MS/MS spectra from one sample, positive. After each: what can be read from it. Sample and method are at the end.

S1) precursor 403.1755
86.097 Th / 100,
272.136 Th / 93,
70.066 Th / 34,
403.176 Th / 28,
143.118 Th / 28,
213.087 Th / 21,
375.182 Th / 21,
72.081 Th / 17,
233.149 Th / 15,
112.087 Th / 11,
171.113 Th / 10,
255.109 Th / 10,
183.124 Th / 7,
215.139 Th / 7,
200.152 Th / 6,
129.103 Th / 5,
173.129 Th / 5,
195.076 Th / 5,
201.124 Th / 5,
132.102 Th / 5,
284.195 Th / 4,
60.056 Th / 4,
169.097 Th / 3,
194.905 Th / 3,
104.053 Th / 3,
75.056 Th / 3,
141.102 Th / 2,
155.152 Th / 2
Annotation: Best ion formula, uncertain: C15H27N6O5S+. (p = 0.64). RT = 2.5 min.
Ranked candidates for C15H28N6O6S [M+H-H2O]+: Arg-Asp-Met, CSCCC(NC(=O)C(CC(=O)O)NC(=O)C(N)CCCN=C(N)N)C(=O)O, p=0.47; other, p=0.53

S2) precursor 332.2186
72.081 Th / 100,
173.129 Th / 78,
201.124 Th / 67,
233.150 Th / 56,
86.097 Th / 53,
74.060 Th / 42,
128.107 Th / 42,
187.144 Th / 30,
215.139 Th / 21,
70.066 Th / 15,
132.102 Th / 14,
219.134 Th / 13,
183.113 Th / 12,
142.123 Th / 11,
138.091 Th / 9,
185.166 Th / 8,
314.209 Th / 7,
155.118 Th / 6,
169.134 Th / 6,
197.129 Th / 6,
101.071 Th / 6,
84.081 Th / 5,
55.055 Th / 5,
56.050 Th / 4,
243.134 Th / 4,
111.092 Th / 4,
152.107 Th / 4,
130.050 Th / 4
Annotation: Ion C15H30N3O5+, likely [M+H]+ of C15H29N3O5; structure open. (p = 0.97). RT = 2.6 min.
Ranked candidates for C15H29N3O5 [M+H]+: Thr-Val-Leu, CC(C)CC(NC(=O)C(NC(=O)C(N)C(C)O)C(C)C)C(=O)O, p=0.20; Thr-Val-Ile, CCC(C)C(NC(=O)C(NC(=O)C(N)C(C)O)C(C)C)C(=O)O, p=0.14; other, p=0.66

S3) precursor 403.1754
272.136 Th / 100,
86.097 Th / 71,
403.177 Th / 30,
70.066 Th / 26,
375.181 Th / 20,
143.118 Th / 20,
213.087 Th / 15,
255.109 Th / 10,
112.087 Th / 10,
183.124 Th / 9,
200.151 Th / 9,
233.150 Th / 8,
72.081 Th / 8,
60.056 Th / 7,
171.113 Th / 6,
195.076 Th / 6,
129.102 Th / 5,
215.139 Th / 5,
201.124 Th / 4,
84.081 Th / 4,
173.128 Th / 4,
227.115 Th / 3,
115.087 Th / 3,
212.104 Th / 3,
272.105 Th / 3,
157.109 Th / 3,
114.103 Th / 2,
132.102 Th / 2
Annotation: Losses from the precursor: CO to 375.181. Best ion formula, uncertain: C15H27N6O5S+. (p = 0.64). RT = 2.6 min.
Ranked candidates for C15H28N6O6S [M+H-H2O]+: Arg-Asp-Met, CSCCC(NC(=O)C(CC(=O)O)NC(=O)C(N)CCCN=C(N)N)C(=O)O, p=0.47; other, p=0.53

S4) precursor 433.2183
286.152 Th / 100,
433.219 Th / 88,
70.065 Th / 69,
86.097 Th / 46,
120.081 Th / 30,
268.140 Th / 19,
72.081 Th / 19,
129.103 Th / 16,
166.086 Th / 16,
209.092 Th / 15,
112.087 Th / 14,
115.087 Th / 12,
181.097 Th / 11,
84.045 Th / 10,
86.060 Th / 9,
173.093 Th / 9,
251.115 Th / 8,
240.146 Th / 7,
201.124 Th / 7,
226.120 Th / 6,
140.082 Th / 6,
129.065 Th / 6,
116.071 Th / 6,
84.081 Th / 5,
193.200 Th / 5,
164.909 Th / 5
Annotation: Ion C20H29N6O5+, likely [M+H]+ of C20H28N6O5; structure open. (p = 0.84). RT = 2.6 min.
Ranked candidates: N=C(N)NCCCC(NC(=O)C1CCC(=O)N1)C(=O)NC(Cc1ccccc1)C(=O)O as [M+H]+ (in silico), p=0.16; Glu-Arg-Phe, NC(N)=NCCCC(NC(=O)C(N)CCC(=O)O)C(=O)NC(Cc1ccccc1)C(=O)O as [M+H-H2O]+, p=0.05; other, p=0.79

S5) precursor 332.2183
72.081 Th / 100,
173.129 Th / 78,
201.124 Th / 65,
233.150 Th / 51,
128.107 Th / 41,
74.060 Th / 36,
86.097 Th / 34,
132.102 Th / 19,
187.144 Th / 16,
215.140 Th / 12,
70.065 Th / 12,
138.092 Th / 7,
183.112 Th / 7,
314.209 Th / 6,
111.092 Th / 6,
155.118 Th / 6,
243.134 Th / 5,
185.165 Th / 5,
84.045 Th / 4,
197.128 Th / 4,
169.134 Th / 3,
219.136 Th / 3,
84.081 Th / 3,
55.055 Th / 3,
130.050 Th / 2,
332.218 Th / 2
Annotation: Ion C15H30N3O5+, likely [M+H]+ of C15H29N3O5; structure open. (p = 0.96). RT = 2.7 min.
Ranked candidates for C15H29N3O5 [M+H]+: Thr-Val-Leu, CC(C)CC(NC(=O)C(NC(=O)C(N)C(C)O)C(C)C)C(=O)O, p=0.20; Thr-Val-Ile, CCC(C)C(NC(=O)C(NC(=O)C(N)C(C)O)C(C)C)C(=O)O, p=0.14; other, p=0.66

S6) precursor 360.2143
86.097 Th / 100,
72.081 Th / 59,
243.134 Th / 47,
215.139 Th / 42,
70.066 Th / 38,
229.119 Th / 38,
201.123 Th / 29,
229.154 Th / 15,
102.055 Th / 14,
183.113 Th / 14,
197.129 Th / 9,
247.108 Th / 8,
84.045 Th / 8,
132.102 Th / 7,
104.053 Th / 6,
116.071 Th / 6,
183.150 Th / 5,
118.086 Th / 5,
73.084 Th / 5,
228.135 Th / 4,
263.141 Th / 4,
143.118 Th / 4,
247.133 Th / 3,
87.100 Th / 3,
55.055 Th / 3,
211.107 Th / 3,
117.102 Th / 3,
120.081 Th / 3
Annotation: Ion C16H30N3O6+, likely [M+H]+ of C16H29N3O6; structure open. (p = 0.98). RT = 2.5 min.
Ranked candidates for C16H29N3O6 [M+H]+: Val-Glu-Ile, CCC(C)C(NC(=O)C(CCC(=O)O)NC(=O)C(N)C(C)C)C(=O)O, p=0.07; Glu-Val-Ile, CCC(C)C(NC(=O)C(NC(=O)C(N)CCC(=O)O)C(C)C)C(=O)O, p=0.03; other, p=0.90

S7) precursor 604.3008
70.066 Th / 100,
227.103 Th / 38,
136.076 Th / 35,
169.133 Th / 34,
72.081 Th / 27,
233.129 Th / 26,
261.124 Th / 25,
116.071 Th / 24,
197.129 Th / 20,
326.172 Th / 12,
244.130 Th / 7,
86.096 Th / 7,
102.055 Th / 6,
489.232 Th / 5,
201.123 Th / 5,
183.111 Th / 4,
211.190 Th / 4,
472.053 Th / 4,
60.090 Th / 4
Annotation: Likely beta-casochemotide-1, CC(C)C(NC(=O)C1CCCN1C(=O)C(N)Cc1ccc(O)cc1)C(=O)NC(CCC(=O)O)C(=O)N1CCCC1C(=O)O or a close isomer (C29H41N5O9, [M+H]+). Likely class: Polypeptides. (p = 0.76). RT = 2.7 min.
Ranked candidates for C29H41N5O9 [M+H]+: beta-casochemotide-1, CC(C)C(NC(=O)C1CCCN1C(=O)C(N)Cc1ccc(O)cc1)C(=O)NC(CCC(=O)O)C(=O)N1CCCC1C(=O)O, p=0.76; other, p=0.24

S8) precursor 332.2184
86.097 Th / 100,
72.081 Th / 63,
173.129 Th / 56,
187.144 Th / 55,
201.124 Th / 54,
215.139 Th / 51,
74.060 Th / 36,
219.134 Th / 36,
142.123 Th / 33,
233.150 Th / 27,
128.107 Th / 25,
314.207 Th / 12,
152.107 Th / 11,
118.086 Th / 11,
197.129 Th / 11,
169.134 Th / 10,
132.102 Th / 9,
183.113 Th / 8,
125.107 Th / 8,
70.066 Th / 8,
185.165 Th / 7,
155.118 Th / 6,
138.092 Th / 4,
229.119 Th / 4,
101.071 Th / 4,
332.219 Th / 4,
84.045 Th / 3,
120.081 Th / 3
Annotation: Losses from the precursor: H2O to 314.207. Ion C15H30N3O5+, likely [M+H]+ of C15H29N3O5; structure open. Likely class: Polypeptides. (p = 1.00). RT = 2.5 min.
Ranked candidates for C15H29N3O5 [M+H]+: Leu-Thr-Val, CC(C)CC(N)C(=O)NC(C(=O)NC(C(=O)O)C(C)C)C(C)O, p=0.07; Val-Thr-Leu, CC(C)CC(NC(=O)C(NC(=O)C(N)C(C)C)C(C)O)C(=O)O, p=0.07; other, p=0.86

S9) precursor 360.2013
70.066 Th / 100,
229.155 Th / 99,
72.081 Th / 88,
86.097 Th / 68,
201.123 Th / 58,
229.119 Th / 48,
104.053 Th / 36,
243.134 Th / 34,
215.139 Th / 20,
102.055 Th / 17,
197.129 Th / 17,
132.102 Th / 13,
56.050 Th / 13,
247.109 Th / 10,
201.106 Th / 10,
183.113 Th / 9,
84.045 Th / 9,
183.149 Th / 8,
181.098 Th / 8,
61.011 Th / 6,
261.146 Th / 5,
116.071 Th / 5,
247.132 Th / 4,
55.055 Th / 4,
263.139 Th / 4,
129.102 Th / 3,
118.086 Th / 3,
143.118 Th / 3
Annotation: Small ions: 86.097 C5H12N+, 72.081 C4H10N+, 70.066 C4H8N+. Commonly read as 86.097 (leucine or isoleucine immonium), 70.066 (proline immonium), though other structures fit. No confident formula. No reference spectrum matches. RT = 2.7 min

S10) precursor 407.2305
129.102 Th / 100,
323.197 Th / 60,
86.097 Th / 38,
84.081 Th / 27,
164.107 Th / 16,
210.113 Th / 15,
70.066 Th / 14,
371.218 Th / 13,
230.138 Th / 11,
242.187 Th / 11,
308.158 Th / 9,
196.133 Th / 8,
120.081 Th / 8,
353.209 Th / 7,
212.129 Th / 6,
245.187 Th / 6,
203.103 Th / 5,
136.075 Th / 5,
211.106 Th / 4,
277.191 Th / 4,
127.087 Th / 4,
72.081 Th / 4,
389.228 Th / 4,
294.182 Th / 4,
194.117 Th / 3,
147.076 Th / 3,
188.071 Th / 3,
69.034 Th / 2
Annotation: Best ion formula, uncertain: C20H31N4O5+. The call may need more than this one scan. (p = 0.59). RT = 2.5 min.
Ranked candidates for C20H30N4O5 [M+H]+: Ile-Gln-Phe, CCC(C)C(N)C(=O)NC(CCC(N)=O)C(=O)NC(Cc1ccccc1)C(=O)O, p=0.19; Leu-Gln-Phe, CC(C)CC(N)C(=O)NC(CCC(N)=O)C(=O)NC(Cc1ccccc1)C(=O)O, p=0.06; other, p=0.75

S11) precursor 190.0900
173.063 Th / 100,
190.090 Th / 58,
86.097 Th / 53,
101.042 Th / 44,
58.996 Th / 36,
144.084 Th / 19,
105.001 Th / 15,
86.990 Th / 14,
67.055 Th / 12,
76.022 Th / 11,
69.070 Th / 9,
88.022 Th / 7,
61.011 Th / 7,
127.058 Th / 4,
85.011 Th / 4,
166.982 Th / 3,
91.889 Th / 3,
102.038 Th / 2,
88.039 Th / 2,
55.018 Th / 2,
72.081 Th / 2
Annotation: Losses from the precursor: NH3 to 173.063, CH2O2 to 144.084. [M+H]+ of C8H15NO2S; best candidate, uncertain: 2-(2-methylpropyl)-1,3-thiazolidine-4-carboxylic acid, CC(C)CC1NC(C(=O)O)CS1. Likely class: Carboxylic acids and derivatives. (p = 0.66). RT = 2.5 min.
Ranked candidates for C8H15NO2S [M+H]+: 2-(2-methylpropyl)-1,3-thiazolidine-4-carboxylic acid, CC(C)CC1NC(C(=O)O)CS1, p=0.66; 2-butan-2-yl-1,3-thiazolidine-4-carboxylic acid, CCC(C)C1NC(C(=O)O)CS1, p=0.05; other, p=0.29

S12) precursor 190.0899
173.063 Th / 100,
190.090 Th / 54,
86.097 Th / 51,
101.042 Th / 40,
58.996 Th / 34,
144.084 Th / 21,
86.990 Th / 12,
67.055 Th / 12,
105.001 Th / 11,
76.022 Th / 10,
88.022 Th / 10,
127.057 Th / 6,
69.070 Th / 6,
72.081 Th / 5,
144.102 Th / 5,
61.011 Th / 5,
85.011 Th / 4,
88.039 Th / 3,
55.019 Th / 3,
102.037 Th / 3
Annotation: Losses from the precursor: NH3 to 173.063, CH2O2 to 144.084. [M+H]+ of C8H15NO2S; best candidate, uncertain: 2-(2-methylpropyl)-1,3-thiazolidine-4-carboxylic acid, CC(C)CC1NC(C(=O)O)CS1. Likely class: Carboxylic acids and derivatives. (p = 0.66). RT = 2.6 min.
Ranked candidates for C8H15NO2S [M+H]+: 2-(2-methylpropyl)-1,3-thiazolidine-4-carboxylic acid, CC(C)CC1NC(C(=O)O)CS1, p=0.66; 2-butan-2-yl-1,3-thiazolidine-4-carboxylic acid, CCC(C)C1NC(C(=O)O)CS1, p=0.05; other, p=0.29

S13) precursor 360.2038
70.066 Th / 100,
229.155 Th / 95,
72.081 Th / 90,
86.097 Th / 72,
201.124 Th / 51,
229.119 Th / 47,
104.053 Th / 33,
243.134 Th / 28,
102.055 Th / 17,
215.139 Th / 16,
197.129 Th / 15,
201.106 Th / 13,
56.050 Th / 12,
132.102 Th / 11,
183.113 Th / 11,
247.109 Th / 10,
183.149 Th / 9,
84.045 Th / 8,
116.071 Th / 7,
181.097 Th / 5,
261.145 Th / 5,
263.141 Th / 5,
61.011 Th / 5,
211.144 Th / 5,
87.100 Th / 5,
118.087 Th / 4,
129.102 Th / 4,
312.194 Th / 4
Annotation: Small ions: 86.097 C5H12N+, 72.081 C4H10N+, 70.066 C4H8N+. Commonly read as 86.097 (leucine or isoleucine immonium), 70.066 (proline immonium), though other structures fit. No confident formula. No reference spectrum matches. RT = 2.7 min

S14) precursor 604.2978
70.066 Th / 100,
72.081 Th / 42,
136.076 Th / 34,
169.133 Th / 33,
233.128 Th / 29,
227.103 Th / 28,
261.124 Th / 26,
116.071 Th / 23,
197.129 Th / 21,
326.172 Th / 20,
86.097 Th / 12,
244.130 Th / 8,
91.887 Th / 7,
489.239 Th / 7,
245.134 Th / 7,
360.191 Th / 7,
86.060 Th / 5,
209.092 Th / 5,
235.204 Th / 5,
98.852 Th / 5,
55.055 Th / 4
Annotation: Likely beta-casochemotide-1, CC(C)C(NC(=O)C1CCCN1C(=O)C(N)Cc1ccc(O)cc1)C(=O)NC(CCC(=O)O)C(=O)N1CCCC1C(=O)O or a close isomer (C29H41N5O9, [M+H]+). Likely class: Polypeptides. (p = 0.76). RT = 2.7 min.
Ranked candidates for C29H41N5O9 [M+H]+: beta-casochemotide-1, CC(C)C(NC(=O)C1CCCN1C(=O)C(N)Cc1ccc(O)cc1)C(=O)NC(CCC(=O)O)C(=O)N1CCCC1C(=O)O, p=0.76; other, p=0.24

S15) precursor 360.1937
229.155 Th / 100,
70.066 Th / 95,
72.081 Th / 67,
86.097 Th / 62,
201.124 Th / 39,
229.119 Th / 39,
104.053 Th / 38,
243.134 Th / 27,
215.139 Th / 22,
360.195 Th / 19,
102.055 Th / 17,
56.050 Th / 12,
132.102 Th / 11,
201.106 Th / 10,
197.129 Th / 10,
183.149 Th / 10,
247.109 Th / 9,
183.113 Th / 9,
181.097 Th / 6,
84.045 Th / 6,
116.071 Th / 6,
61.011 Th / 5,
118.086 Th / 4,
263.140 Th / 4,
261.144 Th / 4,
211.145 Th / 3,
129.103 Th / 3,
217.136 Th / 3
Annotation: Small ions: 86.097 C5H12N+, 72.081 C4H10N+, 70.066 C4H8N+. Commonly read as 86.097 (leucine or isoleucine immonium), 70.066 (proline immonium), though other structures fit. No confident formula. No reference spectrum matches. RT = 2.7 min

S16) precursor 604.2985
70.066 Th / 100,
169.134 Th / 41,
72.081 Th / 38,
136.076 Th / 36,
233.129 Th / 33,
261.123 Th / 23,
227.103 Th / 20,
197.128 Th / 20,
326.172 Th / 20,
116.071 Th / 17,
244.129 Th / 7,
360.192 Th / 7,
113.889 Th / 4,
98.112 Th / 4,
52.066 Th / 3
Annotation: Likely beta-casochemotide-1, CC(C)C(NC(=O)C1CCCN1C(=O)C(N)Cc1ccc(O)cc1)C(=O)NC(CCC(=O)O)C(=O)N1CCCC1C(=O)O or a close isomer (C29H41N5O9, [M+H]+). Likely class: Polypeptides. (p = 0.76). RT = 2.7 min.
Ranked candidates for C29H41N5O9 [M+H]+: beta-casochemotide-1, CC(C)C(NC(=O)C1CCCN1C(=O)C(N)Cc1ccc(O)cc1)C(=O)NC(CCC(=O)O)C(=O)N1CCCC1C(=O)O, p=0.76; other, p=0.24

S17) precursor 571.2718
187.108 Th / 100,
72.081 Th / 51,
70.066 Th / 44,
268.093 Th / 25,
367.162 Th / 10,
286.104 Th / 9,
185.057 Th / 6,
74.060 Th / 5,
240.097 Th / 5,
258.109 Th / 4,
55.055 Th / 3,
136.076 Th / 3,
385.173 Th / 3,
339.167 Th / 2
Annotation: Best ion formula, uncertain: C24H39N6O10+. (p = 0.64). RT = 2.7 min

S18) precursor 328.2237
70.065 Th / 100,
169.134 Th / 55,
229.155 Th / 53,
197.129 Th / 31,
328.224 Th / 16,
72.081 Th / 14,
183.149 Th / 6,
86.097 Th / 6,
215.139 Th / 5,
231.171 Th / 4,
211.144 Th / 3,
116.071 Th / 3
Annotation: Tentatively Diprotin B, CC(C)CC(NC(=O)C1CCCN1C(=O)C(N)C(C)C)C(=O)O or a related isomer (C16H29N3O4, [M+H]+). Likely class: Carboxylic acids and derivatives. (p = 0.52). RT = 2.6 min.
Ranked candidates for C16H29N3O4 [M+H]+: Diprotin B, CC(C)CC(NC(=O)C1CCCN1C(=O)C(N)C(C)C)C(=O)O, p=0.30; CCC(C)C(NC(=O)C1CCCN1C(=O)C(N)C(C)C)C(=O)O, p=0.11; other, p=0.59

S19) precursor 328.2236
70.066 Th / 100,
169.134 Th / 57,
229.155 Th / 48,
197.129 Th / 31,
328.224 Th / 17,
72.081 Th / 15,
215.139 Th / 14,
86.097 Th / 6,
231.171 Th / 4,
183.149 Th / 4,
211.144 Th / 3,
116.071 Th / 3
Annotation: Tentatively Diprotin B, CC(C)CC(NC(=O)C1CCCN1C(=O)C(N)C(C)C)C(=O)O or a related isomer (C16H29N3O4, [M+H]+). Likely class: Carboxylic acids and derivatives. (p = 0.52). RT = 2.7 min.
Ranked candidates for C16H29N3O4 [M+H]+: Diprotin B, CC(C)CC(NC(=O)C1CCCN1C(=O)C(N)C(C)C)C(=O)O, p=0.30; CCC(C)C(NC(=O)C1CCCN1C(=O)C(N)C(C)C)C(=O)O, p=0.11; other, p=0.59

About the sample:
Mass spectrometer: Q Exactive
Preparation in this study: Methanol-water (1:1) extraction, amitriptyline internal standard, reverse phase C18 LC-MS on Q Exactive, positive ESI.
Setting: anaerobic
Extract: methanol-water (1:1)
Medium: diluted BHI
Treatment: none (BHI only)
Run type: medium control
Method: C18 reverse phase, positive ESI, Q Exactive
Time: 0 h
Data set: Bacteroides thetaiotaomicron
